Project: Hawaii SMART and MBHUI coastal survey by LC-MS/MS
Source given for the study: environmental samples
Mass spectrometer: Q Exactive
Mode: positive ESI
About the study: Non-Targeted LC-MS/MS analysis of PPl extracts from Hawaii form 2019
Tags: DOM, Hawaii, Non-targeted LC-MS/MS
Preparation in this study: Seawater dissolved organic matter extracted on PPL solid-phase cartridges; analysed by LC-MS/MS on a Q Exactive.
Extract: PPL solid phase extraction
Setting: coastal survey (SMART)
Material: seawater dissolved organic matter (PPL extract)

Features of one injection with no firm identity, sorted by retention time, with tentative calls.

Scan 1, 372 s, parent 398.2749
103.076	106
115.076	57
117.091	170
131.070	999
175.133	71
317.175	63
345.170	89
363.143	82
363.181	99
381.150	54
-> C18H40NO8+; most likely C18H36O8 as [M+NH4]+. No structure assigned.
Peaks:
- m/z 103.076 C5H11O2+
- m/z 115.076 C6H11O2+
- m/z 117.091 C6H13O2+
- m/z 131.070 C6H11O3+
- m/z 175.133 C9H19O3+
Ranked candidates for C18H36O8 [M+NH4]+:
- 0.14 CC(O)COC(C)COC(C)COC(C)COC(C)COC(C)C(=O)O (in silico)
- 0.05 CC(O)COC(C)COC(C)COC(C)C(=O)OC(C)COC(C)CO
- 0.81 not listed

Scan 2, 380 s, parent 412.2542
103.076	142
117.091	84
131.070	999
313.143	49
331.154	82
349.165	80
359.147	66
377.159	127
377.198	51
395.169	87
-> C18H38NO9+; most likely C18H34O9 as [M+NH4]+. No structure assigned.
Peaks:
- m/z 103.076 C5H11O2+
- m/z 117.091 C6H13O2+
- m/z 131.070 C6H11O3+

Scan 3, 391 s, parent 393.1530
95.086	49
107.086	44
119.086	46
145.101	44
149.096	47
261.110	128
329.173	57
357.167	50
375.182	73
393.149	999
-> Small ions: 149.096 C10H13O+, 145.101 C11H13+, 119.086 C9H11+, 107.086 C8H11+, 95.086 C7H11+.

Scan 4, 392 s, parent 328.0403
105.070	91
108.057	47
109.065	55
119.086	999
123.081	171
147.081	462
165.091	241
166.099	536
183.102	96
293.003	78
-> Small ions: 123.081 C8H11O+, 119.086 C9H11+, 109.065 C7H9O+, 105.070 C8H9+. Formula candidates: C14H15ClNO4S+ (85% of fragment height).

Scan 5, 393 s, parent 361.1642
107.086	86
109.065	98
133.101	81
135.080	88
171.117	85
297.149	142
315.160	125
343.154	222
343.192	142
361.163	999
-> Tentative composition C18H26NaO6+.
Peaks:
- m/z 107.086 C8H11+
- m/z 109.065 C7H9O+
- m/z 133.101 C10H13+
- m/z 135.080 C9H11O+
- m/z 171.117 C13H15+
- m/z 361.163 precursor

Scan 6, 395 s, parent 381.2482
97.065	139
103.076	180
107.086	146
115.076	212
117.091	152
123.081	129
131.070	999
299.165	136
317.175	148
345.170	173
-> Tentative composition C18H37O8+.
Peaks:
- m/z 97.065 C6H9O+
- m/z 103.076 C5H11O2+
- m/z 107.086 C8H11+
- m/z 115.076 C6H11O2+
- m/z 117.091 C6H13O2+
- m/z 123.081 C8H11O+
- m/z 131.070 C6H11O3+

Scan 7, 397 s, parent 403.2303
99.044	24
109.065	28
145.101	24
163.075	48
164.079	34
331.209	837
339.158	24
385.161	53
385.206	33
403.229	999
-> C18H36NaO8+; most likely C18H36O8 as [M+Na]+. No structure assigned. Class: Carboxylic acids and derivatives.
Peaks:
- m/z 163.075 C10H11O2+
- m/z 331.209 C15H32NaO6+ loss of C3H4O2
- m/z 403.229 precursor
Ranked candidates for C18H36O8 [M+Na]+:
- 0.27 CCC(C)COCCOCCOCCOCCOCCOCCC(=O)O
- 0.22 CCCCCOCCOCCOCCOCCOCCOCCC(=O)O
- 0.05 CC(O)COC(C)COC(C)COC(C)COC(C)COCCC(=O)O
- 0.46 not listed

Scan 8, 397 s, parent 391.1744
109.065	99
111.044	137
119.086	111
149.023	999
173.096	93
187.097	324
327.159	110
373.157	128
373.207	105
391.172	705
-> Losses from the precursor: CH2O2 + H2O to 327.159. Formula candidates: C21H27O7+ (86% of fragment height). If right, neutral C21H26O7, [M+H]+. Under C21H27O7+: assigned ions: 327.159 C20H23O4+, 187.097 C9H15O4+, 173.096 C12H13O+, 149.023 C8H5O3+, 119.086 C9H11+, 111.044 C6H7O2+, 109.065 C7H9O+.
